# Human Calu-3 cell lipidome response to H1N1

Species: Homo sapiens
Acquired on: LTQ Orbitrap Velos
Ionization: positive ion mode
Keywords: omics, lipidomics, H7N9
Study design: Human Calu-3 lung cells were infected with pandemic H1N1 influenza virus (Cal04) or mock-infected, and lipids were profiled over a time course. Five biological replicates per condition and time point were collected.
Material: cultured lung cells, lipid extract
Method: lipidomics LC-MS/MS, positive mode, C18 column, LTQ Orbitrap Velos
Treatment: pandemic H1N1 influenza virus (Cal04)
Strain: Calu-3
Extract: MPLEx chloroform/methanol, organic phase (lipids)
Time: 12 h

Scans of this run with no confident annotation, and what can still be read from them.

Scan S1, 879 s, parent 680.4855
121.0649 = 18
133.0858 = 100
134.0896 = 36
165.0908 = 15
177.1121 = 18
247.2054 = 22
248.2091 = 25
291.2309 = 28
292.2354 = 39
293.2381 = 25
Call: C35H68NO11+; most likely C35H64O11 as [M+NH4]+. No structure assigned. The selected precursor is its M+2 isotope peak.

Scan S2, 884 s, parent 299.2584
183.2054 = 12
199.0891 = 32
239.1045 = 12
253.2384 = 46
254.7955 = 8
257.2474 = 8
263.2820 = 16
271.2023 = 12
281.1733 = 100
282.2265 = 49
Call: Tentative composition C18H35O3+. Much of the strong signal is not assigned to this ion.

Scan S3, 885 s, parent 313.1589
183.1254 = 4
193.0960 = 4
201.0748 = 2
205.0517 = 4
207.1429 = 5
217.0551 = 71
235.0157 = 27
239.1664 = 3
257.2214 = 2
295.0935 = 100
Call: The ion is C23H21O+. This scan alone may not settle the call. Much of the strong signal is not assigned to this ion.

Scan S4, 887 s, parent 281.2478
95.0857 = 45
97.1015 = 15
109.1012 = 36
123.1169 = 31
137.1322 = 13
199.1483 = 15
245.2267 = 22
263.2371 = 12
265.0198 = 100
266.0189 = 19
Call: The ion is C18H33O2+.
Peaks:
- 95.0857 C7H11+
- 97.1015 C7H13+
- 109.1012 C8H13+
- 123.1169 C9H15+
- 137.1322 C10H17+
- 245.2267 C18H29+ loss of 2 H2O
- 263.2371 C18H31O+ loss of H2O

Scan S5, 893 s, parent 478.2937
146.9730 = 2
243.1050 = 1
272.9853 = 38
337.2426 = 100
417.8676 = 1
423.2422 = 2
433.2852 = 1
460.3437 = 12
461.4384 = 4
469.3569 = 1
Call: Tentative composition C23H45NO7P+. This scan alone may not settle the call.

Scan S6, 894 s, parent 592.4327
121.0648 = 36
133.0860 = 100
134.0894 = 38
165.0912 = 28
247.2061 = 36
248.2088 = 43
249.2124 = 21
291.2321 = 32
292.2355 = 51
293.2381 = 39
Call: Unassigned.

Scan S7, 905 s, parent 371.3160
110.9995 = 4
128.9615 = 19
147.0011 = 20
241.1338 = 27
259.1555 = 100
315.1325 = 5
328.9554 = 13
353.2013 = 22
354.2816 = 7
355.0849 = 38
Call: The ion is C22H43O4+. This scan alone may not settle the call. Much of the strong signal is not assigned to this ion.

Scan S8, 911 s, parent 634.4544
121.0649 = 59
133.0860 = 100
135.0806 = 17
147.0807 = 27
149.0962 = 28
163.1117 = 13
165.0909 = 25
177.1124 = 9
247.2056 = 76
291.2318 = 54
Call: [M+NH4]+ of C33H60O10; best candidate, uncertain: Nonoxynol-9, CCCCCCCCCc1ccc(OCCOCCOCCOCCOCCOCCOCCOCCOCCO)cc1. Class: Phenol ethers.
Peaks:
- 121.0649 C8H9O+
- 133.0860 C6H13O3+
- 135.0806 C9H11O+
- 147.0807 C10H11O+
- 149.0962 C10H13O+
- 163.1117 C11H15O+
- 165.0909 C10H13O2+
- 177.1124 C8H17O4+
- 247.2056 C17H27O+
- 291.2318 C19H31O2+
Structure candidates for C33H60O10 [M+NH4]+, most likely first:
- Nonoxynol-9, CCCCCCCCCc1ccc(OCCOCCOCCOCCOCCOCCOCCOCCOCCO)cc1: 51%
- CCC(C)CCC(CC)c1ccc(OCCOCCOCCOCCOCCOCCOCCOCCOCCO)cc1: 7%
- CCC(C)CC(C)(CC)c1ccc(OCCOCCOCCOCCOCCOCCOCCOCCOCCO)cc1: 6%
- CCCCCCC(C)(C)c1ccc(OCCOCCOCCOCCOCCOCCOCCOCCOCCO)cc1: 5%
- not listed: 31%

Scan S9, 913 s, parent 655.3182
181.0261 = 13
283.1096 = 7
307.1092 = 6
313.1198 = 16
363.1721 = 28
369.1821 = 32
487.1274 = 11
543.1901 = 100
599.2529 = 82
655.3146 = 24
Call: Candidate ion formulas, none certain: C40H44N2NaO5+ (score 0.24, explains 89%). Mass differences fit C4H8 to 599.2529.

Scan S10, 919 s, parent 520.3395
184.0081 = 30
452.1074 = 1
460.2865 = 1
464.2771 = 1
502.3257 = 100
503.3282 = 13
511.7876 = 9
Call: The ion is C26H51NO7P+. This scan alone may not settle the call.

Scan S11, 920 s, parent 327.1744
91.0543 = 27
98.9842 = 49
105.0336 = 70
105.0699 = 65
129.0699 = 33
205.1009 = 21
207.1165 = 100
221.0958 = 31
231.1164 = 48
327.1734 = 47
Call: C24H23O+; most likely C24H22O as [M+H]+. No structure assigned.
Peaks:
- 91.0543 C7H7+
- 105.0336 C7H5O+
- 105.0699 C8H9+
- 129.0699 C10H9+
- 205.1009 C16H13+
- 207.1165 C16H15+
- 221.0958 C16H13O+
- 231.1164 C18H15+ loss of C6H8O
- 327.1734 C24H23O+ precursor

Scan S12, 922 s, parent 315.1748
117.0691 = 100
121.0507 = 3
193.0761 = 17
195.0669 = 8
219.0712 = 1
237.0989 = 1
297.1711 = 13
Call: Candidate ion formulas, none certain: C23H23O+ (score 0.47, explains 41%). Low-mass fragments fit 117.0691 C9H9+.

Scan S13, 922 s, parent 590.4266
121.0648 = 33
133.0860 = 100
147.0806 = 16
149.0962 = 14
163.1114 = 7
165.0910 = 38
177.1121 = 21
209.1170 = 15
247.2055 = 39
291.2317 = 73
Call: Tentatively CCCCCCCCCc1ccc(OCCOCCOCCOCCOCCOCCOCCOCCO)cc1 or a related isomer (C31H56O9, [M+NH4]+).
Peaks:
- 121.0648 C8H9O+
- 147.0806 C10H11O+
- 149.0962 C10H13O+
- 163.1114 C11H15O+
- 165.0910 C10H13O2+
- 209.1170 C12H17O3+
- 247.2055 C17H27O+
- 291.2317 C19H31O2+
Structure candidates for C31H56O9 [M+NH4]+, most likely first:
- CCCCCCCCCc1ccc(OCCOCCOCCOCCOCCOCCOCCOCCO)cc1: 32%
- CCCCCCC(C)(C)c1ccc(OCCOCCOCCOCCOCCOCCOCCOCCO)cc1: 6%
- CCC(C)CCC(CC)c1ccc(OCCOCCOCCOCCOCCOCCOCCOCCO)cc1: 4%
- CCCCC(CCCC)c1ccc(OCCOCCOCCOCCOCCOCCOCCOCCO)cc1: 4%
- CCCCCC(C)(CC)c1ccc(OCCOCCOCCOCCOCCOCCOCCOCCO)cc1: 3%
- not listed: 51%

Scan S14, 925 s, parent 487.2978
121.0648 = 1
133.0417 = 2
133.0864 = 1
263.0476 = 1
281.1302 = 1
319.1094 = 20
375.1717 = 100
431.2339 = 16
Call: C29H44O4P+; most likely C29H43O4P as [M+H]+. No structure assigned. Class: Organic phosphoric acids and derivatives.
Peaks:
- 319.1094 C17H20O4P+
- 375.1717 C21H28O4P+
- 431.2339 C25H36O4P+ loss of C4H8
Structure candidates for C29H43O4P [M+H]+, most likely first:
- CC(C)(C)c1cc2c(c(C(C)(C)C)c1)OP(=O)(O)Oc1c(cc(C(C)(C)C)cc1C(C)(C)C)C2: 32%
- not listed: 68%

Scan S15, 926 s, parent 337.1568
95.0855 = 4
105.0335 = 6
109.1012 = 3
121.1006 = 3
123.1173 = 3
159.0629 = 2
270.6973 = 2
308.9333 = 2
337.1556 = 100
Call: Tentative composition C19H26ClO3+.
Peaks:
- 95.0855 C7H11+
- 105.0335 C7H5O+
- 109.1012 C8H13+
- 121.1006 C9H13+
- 123.1173 C9H15+
- 337.1556 C19H26ClO3+ precursor
Structure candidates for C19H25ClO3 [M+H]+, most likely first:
- CC1(C)C2CCC(CCOC(=O)COc3ccc(Cl)cc3)C1C2: 30%
- CC1(C)C2CCC(CCC(Oc3ccc(Cl)cc3)C(=O)O)C1C2: 5%
- not listed: 65%

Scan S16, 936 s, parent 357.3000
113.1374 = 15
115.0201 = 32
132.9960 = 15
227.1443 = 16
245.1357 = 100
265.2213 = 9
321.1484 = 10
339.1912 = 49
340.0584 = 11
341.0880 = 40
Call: The ion is C21H41O4+. This scan alone may not settle the call. Much of the strong signal is not assigned to this ion.

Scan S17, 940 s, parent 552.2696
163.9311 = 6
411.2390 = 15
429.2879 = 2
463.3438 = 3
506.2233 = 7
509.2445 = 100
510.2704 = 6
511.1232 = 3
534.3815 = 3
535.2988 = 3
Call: The ion is C26H44NNaO8P+. This scan alone may not settle the call. Much of the strong signal is not assigned to this ion.

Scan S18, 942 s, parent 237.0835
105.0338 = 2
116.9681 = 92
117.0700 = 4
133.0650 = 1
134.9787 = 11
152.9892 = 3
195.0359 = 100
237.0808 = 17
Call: Probably not a sample metabolite as such: calcium adduct ion, CaC8H21O3S+.

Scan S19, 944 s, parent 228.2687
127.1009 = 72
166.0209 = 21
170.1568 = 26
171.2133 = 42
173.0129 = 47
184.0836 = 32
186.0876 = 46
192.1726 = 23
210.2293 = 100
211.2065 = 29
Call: Tentative composition C15H34N+. This scan alone may not settle the call. Much of the strong signal is not assigned to this ion.

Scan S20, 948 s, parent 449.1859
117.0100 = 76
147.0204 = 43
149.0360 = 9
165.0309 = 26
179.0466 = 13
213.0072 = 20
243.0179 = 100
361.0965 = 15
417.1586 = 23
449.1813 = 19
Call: Tentative composition C20H35O7P2+.
Peaks:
- 147.0204 C5H8O3P+
- 149.0360 C5H10O3P+
- 165.0309 C5H10O4P+
- 179.0466 C6H12O4P+
- 213.0072 C5H11O5P2+
- 243.0179 C6H13O6P2+
- 361.0965 C15H23O6P2+ loss of C5H12O
- 417.1586 C19H31O6P2+ loss of CH4O
- 449.1813 C20H35O7P2+ precursor

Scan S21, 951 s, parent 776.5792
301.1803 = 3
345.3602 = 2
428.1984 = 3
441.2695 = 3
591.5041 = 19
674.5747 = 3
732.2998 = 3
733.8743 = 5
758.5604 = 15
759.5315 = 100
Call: Tentative composition C42H83NO9P+. This scan alone may not settle the call. Much of the strong signal is not assigned to this ion.

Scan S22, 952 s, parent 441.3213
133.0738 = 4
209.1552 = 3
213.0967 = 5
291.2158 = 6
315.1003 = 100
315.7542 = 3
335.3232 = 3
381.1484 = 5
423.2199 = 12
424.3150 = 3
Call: The ion is C25H45O6+. This scan alone may not settle the call. Much of the strong signal is not assigned to this ion.

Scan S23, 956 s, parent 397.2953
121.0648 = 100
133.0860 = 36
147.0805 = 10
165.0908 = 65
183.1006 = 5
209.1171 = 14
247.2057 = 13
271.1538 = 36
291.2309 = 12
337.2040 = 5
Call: Tentatively nonoxynol 4, CCCCCCCCCc1ccc(OCCOCCOCCOCCO)cc1 or a related isomer (C23H40O5, [M+H]+).
Peaks:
- 121.0648 C8H9O+
- 147.0805 C10H11O+
- 165.0908 C10H13O2+
- 183.1006 C10H15O3+
- 209.1171 C12H17O3+
- 247.2057 C17H27O+
- 271.1538 C14H23O5+
- 291.2309 C19H31O2+
Structure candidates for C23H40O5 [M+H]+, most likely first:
- nonoxynol 4, CCCCCCCCCc1ccc(OCCOCCOCCOCCO)cc1: 6%
- CCCCCCC(C)(C)c1ccc(OCCOCCOCCOCCO)cc1: 6%
- not listed: 88%

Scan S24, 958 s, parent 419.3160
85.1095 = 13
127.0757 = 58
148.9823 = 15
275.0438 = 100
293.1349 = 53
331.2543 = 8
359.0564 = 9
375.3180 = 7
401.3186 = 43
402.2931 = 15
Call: Tentative composition C26H43O4+. This scan alone may not settle the call.

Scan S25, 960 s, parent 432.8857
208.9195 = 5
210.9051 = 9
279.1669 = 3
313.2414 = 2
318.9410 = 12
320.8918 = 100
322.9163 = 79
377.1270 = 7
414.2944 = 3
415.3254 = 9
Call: Likely inorganic or metal-containing ion.

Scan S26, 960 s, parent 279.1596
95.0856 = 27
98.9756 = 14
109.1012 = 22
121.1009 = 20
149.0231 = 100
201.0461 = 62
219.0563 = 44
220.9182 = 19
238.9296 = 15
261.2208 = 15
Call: C16H23O4+; most likely C16H22O4 as [M+H]+. No structure assigned. Class: Benzene and substituted derivatives. This scan alone may not settle the call.
Peaks:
- 95.0856 C7H11+
- 109.1012 C8H13+
- 121.1009 C9H13+
- 149.0231 C8H5O3+

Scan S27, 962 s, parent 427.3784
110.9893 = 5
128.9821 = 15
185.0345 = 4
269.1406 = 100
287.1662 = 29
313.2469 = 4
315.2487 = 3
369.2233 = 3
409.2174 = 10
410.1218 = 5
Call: The ion is C26H51O4+. This scan alone may not settle the call. Much of the strong signal is not assigned to this ion.

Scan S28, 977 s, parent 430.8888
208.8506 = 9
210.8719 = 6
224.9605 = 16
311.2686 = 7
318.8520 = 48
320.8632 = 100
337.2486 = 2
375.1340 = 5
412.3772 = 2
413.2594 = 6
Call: Likely inorganic or metal-containing ion. This scan alone may not settle the call.

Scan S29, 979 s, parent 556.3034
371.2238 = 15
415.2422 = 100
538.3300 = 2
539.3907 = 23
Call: Tentative composition C28H47NO8P+.
Peaks:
- 415.2422 C25H36O3P+

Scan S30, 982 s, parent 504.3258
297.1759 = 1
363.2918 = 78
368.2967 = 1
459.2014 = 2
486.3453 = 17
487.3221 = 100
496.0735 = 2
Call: Tentative composition C29H47NO4P+. This scan alone may not settle the call.
Peaks:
- 487.3221 C29H46NO3P+•

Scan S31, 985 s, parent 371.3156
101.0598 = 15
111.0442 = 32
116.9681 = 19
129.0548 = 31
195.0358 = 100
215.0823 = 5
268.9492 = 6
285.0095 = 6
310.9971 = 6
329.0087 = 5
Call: The ion is C22H43O4+. Much of the strong signal is not assigned to this ion.

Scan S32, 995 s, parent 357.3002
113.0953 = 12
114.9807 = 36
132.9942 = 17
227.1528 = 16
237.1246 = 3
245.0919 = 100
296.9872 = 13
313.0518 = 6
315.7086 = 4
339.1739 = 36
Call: Tentative composition C21H41O4+. Much of the strong signal is not assigned to this ion.

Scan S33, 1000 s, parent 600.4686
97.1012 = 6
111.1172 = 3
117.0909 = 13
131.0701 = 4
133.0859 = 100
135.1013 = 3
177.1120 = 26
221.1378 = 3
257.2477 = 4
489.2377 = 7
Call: [M+NH4]+ of C30H62O10; probably Polidocanol, CCCCCCCCCCCCOCCOCCOCCOCCOCCOCCOCCOCCOCCO or a near isomer.
Peaks:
- 97.1012 C7H13+
- 117.0909 C6H13O2+
- 133.0859 C6H13O3+
- 177.1120 C8H17O4+
- 257.2477 C16H33O2+
Structure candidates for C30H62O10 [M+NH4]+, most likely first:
- Polidocanol, CCCCCCCCCCCCOCCOCCOCCOCCOCCOCCOCCOCCOCCO: 89%
- not listed: 11%

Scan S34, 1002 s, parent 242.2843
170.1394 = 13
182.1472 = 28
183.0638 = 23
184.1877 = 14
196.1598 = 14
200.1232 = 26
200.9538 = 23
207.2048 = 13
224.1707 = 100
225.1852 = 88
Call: Tentative composition C16H36N+. Much of the strong signal is not assigned to this ion.
